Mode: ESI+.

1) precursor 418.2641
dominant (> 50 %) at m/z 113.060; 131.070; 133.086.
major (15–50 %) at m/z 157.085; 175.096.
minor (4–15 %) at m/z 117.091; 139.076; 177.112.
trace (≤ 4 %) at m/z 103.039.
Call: Fragments with one fitting formula: 157.085 C8H13O3+, 139.076 C8H11O2+, 133.086 C6H13O3+, 131.070 C6H11O3+, 117.091 C6H13O2+, 113.060 C6H9O2+. Eluted at 2.2 min.

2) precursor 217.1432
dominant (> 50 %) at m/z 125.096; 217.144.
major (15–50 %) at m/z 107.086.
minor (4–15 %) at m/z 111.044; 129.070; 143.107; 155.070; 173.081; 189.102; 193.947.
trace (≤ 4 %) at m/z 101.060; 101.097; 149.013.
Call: Fragments with one fitting formula: 173.081 C8H13O4+, 143.107 C8H15O2+, 125.096 C8H13O+. Eluted at 2.3 min.

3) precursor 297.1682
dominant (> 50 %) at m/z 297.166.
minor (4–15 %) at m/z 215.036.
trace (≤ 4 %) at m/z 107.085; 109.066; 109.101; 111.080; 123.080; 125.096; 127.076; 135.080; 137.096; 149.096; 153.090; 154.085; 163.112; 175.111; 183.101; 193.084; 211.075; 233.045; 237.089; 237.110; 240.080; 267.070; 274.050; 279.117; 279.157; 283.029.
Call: Fragments with one fitting formula: 163.112 C11H15O+, 149.096 C10H13O+, 137.096 C9H13O+, 135.080 C9H11O+, 127.076 C7H11O2+, 125.096 C8H13O+, 123.080 C8H11O+, 111.080 C7H11O+, 109.101 C8H13+, 107.085 C8H11+. Eluted at 2.2 min.

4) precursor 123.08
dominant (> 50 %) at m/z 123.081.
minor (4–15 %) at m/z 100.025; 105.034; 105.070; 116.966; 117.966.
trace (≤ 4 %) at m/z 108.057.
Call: Fragments with one fitting formula: 105.070 C8H9+. Eluted at 2.3 min.

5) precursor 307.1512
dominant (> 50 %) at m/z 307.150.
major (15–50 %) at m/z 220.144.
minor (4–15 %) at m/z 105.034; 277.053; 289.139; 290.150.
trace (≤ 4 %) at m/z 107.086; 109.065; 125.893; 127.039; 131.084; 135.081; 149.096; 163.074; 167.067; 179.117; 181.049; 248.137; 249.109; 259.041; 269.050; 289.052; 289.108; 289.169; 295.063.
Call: Fragments with one fitting formula: 149.096 C10H13O+, 135.081 C9H11O+, 127.039 C6H7O3+, 109.065 C7H9O+, 107.086 C8H11+. Eluted at 2.2 min.

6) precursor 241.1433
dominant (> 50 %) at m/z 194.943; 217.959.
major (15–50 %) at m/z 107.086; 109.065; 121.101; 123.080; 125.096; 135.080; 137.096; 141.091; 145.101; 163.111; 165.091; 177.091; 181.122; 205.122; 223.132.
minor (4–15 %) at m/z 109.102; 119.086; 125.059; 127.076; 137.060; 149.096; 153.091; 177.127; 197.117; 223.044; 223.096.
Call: Fragments with one fitting formula: 165.091 C10H13O2+, 163.111 C11H15O+, 149.096 C10H13O+, 141.091 C8H13O2+, 137.096 C9H13O+, 135.080 C9H11O+, 127.076 C7H11O2+, 125.096 C8H13O+, 125.059 C7H9O2+, 123.080 C8H11O+, 119.086 C9H11+, 109.102 C8H13+, 109.065 C7H9O+, 107.086 C8H11+. Eluted at 2.2 min.

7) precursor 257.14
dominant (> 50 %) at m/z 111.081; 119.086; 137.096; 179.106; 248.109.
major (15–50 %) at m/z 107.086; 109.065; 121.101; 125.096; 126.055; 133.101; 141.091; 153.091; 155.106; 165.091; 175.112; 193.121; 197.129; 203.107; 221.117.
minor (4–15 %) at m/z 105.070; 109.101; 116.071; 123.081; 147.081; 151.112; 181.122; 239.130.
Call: Fragments with one fitting formula: 165.091 C10H13O2+, 155.106 C9H15O2+, 151.112 C10H15O+, 141.091 C8H13O2+, 137.096 C9H13O+, 133.101 C10H13+, 125.096 C8H13O+, 123.081 C8H11O+, 119.086 C9H11+, 111.081 C7H11O+, 109.101 C8H13+, 109.065 C7H9O+, 107.086 C8H11+. Eluted at 2.3 min.

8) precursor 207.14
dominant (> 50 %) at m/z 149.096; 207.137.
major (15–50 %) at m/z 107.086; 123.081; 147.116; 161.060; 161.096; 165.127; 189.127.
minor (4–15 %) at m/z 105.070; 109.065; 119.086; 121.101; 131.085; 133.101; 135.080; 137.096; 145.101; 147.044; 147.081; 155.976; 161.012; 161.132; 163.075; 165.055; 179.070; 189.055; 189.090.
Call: Fragments with one fitting formula: 137.096 C9H13O+, 123.081 C8H11O+, 119.086 C9H11+, 109.065 C7H9O+, 107.086 C8H11+, 105.070 C8H9+. Eluted at 2.3 min.

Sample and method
The study covers: Homo sapiens, Felis catus
Acquired on: qExactive
Preparation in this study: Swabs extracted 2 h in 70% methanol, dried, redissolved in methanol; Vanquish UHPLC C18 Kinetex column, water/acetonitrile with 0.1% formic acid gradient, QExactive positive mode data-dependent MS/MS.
Extract: 70% methanol swab extract
Method: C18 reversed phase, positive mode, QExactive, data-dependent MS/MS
Project: Fermentation Festival Samples GNPS
Tags: Fermentation
